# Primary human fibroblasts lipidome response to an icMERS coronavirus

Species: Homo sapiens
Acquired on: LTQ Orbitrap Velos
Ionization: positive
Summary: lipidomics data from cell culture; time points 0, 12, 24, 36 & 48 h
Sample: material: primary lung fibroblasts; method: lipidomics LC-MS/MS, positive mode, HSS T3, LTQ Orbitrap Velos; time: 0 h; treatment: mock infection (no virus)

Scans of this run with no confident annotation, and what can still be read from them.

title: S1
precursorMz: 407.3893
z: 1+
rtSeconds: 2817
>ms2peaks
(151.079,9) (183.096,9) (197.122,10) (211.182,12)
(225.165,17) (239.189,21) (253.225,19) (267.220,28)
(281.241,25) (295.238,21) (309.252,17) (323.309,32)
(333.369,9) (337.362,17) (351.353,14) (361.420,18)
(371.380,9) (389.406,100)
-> Ion formula C27H51O2+; adduct and structure open. A better scan would help confirm this. Some main peaks are unassigned, so the spectrum may be mixed.

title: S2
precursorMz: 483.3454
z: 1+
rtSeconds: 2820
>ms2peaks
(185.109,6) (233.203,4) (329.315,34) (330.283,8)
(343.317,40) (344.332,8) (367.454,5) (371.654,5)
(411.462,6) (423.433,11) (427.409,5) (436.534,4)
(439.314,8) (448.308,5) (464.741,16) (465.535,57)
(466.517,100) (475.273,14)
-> Ion formula C29H48NaO4+; adduct and structure open. A better scan would help confirm this.

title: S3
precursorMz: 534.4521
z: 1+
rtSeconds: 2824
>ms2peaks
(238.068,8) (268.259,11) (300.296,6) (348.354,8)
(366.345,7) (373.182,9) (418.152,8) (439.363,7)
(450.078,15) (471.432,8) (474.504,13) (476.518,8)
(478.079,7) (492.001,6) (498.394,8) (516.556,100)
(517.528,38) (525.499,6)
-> Tentative composition C33H60NO4+. A better scan would help confirm this. Some main peaks are unassigned, so the spectrum may be mixed.

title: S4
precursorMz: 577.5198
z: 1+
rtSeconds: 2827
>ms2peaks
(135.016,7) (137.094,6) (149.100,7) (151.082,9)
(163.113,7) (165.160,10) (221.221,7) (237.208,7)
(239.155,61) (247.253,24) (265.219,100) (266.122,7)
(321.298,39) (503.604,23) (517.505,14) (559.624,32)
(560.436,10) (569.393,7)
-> Ion formula C37H69O4+; adduct and structure open. A better scan would help confirm this. Some main peaks are unassigned, so the spectrum may be mixed.

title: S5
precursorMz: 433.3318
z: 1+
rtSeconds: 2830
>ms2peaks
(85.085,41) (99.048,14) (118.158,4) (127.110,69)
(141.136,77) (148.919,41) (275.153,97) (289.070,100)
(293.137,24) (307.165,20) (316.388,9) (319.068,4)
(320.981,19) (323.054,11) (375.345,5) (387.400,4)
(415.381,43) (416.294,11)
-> Tentative composition C27H45O4+. A better scan would help confirm this. Some main peaks are unassigned, so the spectrum may be mixed.

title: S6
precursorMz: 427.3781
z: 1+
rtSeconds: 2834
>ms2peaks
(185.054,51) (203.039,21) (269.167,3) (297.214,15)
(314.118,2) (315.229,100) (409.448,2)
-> Ion formula C26H51O4+; adduct and structure open. A better scan would help confirm this. Some main peaks are unassigned, so the spectrum may be mixed.

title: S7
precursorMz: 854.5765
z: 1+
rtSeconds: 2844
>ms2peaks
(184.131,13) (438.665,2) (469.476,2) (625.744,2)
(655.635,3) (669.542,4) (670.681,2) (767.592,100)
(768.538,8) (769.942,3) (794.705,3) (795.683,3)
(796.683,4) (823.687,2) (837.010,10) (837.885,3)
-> Tentative composition C43H85NO13P+. This ion alone may not settle the call.

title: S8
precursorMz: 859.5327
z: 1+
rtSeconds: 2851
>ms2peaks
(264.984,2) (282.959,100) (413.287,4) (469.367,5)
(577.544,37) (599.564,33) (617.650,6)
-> Tentative composition C43H81NaO13P+. A better scan would help confirm this.
